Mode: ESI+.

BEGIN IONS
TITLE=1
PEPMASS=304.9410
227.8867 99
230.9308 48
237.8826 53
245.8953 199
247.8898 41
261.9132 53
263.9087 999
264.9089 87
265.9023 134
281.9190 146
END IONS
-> Likely inorganic or metal-containing ion. (p = 0.80). tR 2 s.

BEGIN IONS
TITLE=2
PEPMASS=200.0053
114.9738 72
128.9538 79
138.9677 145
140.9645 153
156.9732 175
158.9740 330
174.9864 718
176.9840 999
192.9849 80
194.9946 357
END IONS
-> Likely inorganic or metal-containing ion. (p = 0.80). tR 4 s.

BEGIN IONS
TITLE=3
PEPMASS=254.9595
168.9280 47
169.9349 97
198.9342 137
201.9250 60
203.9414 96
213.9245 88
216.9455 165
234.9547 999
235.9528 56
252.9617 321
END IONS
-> Likely inorganic or metal-containing ion. (p = 0.80). tR 6 s.

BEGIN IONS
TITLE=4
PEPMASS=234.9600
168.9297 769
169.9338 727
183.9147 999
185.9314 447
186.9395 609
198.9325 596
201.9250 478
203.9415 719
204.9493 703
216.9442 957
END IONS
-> Likely inorganic or metal-containing ion. (p = 0.80). tR 7 s.

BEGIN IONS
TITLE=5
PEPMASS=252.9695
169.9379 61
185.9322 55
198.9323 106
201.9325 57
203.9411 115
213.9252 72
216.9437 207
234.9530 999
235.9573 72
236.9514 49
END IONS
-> Likely inorganic or metal-containing ion. (p = 0.80). tR 8 s.

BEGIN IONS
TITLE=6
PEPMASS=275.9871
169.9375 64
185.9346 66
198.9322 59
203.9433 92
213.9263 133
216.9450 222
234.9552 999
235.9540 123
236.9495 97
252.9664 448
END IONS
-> Likely inorganic or metal-containing ion. (p = 0.80). tR 12 s.

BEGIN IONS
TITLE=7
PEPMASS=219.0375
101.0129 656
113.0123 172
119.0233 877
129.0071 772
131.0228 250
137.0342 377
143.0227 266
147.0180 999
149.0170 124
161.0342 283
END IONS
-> Tentative formulas, best first: C5H7N4O6+ 0.35. tR 20 s.

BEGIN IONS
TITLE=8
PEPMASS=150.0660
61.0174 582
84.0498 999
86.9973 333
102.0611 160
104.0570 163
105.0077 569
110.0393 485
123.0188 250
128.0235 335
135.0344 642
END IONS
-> Precursor loses C2H7N to 105.0077. tR 22 s.

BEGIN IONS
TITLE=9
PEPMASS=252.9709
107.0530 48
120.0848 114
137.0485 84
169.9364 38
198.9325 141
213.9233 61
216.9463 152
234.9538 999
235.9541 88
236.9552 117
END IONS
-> Likely inorganic or metal-containing ion. (p = 0.80). tR 105 s.

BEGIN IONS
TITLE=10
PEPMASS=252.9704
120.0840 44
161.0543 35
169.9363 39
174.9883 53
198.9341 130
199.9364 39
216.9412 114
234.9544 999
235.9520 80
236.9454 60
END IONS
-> Likely inorganic or metal-containing ion. (p = 0.80). tR 134 s.

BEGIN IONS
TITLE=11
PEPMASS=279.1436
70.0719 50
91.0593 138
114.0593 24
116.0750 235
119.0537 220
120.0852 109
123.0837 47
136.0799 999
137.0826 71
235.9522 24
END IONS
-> Best ion formula, uncertain: C12H23O7+. This spectrum alone may not be enough to confirm it. Some main peaks are unassigned, so the spectrum may be mixed. tR 148 s.

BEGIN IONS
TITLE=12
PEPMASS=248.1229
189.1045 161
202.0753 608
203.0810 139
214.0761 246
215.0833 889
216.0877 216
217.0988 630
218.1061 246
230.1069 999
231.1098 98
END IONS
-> Likely metal adduct ion. (p = 0.51). tR 163 s.

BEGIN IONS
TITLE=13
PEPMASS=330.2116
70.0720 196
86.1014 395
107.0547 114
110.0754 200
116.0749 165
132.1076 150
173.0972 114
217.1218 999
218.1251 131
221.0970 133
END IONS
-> Unknown. tR 164 s.

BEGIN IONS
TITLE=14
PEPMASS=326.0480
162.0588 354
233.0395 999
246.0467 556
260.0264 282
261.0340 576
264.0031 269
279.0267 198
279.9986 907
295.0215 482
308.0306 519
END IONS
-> Likely metal adduct ion. (p = 0.56). tR 173 s.

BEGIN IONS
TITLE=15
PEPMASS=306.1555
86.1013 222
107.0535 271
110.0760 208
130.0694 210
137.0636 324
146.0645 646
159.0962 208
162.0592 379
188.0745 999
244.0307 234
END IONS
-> Tentative formulas, best first: C14H28NO2S2+ 0.11. tR 176 s.

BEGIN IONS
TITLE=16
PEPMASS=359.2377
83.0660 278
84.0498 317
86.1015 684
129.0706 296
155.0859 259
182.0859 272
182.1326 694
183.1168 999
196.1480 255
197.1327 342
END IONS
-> Not annotated. tR 182 s.

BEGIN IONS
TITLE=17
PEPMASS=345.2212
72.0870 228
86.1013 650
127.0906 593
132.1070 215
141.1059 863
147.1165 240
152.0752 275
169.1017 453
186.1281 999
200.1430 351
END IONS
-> Unassigned. tR 183 s.

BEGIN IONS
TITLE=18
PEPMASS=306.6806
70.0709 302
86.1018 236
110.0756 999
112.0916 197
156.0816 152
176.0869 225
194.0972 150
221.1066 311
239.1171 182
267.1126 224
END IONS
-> Not annotated. tR 183 s.

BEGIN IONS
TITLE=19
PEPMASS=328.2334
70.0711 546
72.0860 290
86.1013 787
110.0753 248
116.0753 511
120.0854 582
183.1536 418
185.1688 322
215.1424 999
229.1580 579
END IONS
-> Best ion formula, uncertain: C14H34NO7+. This spectrum alone may not be enough to confirm it. Some main peaks are unassigned, so the spectrum may be mixed. tR 187 s.

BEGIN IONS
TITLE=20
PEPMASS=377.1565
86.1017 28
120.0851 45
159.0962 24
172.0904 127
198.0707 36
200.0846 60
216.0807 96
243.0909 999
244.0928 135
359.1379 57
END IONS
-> Tentative formulas, best first: C19H25N2O4S+ 0.09. tR 195 s.

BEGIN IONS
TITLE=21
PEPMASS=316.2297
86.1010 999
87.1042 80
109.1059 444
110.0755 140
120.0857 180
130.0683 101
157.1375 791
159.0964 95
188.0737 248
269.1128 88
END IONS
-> No annotation. tR 204 s.

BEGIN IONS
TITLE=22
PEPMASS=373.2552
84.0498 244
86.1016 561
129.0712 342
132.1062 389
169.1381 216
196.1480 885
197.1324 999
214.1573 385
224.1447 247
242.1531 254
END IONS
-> No confident match or formula. tR 205 s.

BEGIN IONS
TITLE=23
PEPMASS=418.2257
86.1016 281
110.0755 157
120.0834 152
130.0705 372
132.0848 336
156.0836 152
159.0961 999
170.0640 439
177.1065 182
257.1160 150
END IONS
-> No confident match or formula. tR 216 s.

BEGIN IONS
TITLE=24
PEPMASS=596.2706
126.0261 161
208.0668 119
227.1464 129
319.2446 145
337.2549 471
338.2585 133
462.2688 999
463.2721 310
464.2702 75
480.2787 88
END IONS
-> Tentative formulas, best first: C33H42NO7S+ 0.12. tR 250 s.

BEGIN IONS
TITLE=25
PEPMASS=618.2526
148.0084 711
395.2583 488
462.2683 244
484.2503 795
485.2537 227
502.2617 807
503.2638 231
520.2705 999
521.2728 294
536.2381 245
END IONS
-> Best ion formula, uncertain: C26H46NNaO10PS+. (p = 0.58). tR 254 s.
Structure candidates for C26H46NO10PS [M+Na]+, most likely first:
0.15 CC(CCC(=O)NCCS(=O)(=O)O)C1CCC2C3C(O)CC4CC(OP(=O)(O)O)CCC4(C)C3CC(O)C12C
0.85 not listed

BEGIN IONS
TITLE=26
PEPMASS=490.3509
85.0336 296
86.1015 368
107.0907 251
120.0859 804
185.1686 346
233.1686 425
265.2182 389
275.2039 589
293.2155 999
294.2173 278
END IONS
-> Not annotated. tR 263 s.

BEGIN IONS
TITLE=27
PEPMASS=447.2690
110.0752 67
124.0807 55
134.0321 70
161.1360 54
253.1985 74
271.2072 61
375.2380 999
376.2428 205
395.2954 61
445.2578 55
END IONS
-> Tentative formulas, best first: C25H39N2O3S+ 0.12. tR 277 s.

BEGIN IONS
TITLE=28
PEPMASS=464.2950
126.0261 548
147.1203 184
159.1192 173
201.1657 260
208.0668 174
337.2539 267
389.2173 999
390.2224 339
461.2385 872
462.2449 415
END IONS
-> Unassigned. tR 283 s.

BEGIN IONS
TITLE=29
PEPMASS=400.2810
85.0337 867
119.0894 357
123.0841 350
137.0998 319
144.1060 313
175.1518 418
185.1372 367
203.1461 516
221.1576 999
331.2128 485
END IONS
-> Unknown. tR 284 s.

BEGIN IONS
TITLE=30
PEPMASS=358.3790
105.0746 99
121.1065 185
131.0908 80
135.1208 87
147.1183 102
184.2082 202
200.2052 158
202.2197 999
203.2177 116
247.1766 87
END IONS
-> No confident match or formula. tR 289 s.

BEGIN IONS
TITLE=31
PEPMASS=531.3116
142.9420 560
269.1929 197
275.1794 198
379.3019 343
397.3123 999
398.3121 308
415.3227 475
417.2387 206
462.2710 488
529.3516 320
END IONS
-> Best ion formula, uncertain: C27H48O8P+. tR 290 s.

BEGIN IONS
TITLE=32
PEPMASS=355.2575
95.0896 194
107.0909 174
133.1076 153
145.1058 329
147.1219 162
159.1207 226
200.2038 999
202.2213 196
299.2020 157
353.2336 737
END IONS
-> No annotation. tR 297 s.

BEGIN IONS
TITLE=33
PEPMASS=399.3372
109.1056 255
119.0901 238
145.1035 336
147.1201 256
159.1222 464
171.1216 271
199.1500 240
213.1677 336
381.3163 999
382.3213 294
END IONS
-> No confident match or formula. tR 299 s.

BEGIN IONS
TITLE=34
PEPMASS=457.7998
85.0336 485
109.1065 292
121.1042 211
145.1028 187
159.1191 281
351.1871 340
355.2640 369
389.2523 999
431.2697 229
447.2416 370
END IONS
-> No confident match or formula. tR 304 s.

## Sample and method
Species: Mus musculus
Instrument: impact
Study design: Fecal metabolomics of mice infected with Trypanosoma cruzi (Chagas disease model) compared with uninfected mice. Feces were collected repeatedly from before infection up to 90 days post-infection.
Method: LC-MS C18 positive ESI, maXis Impact
Latitude and longitude as deposited: 32.84 N, 117.26 W
Infection phase: pre
Extract: 50% methanol
Health: healthy
Material: feces
Treatment: uninfected control
Time: day 0 post-infection
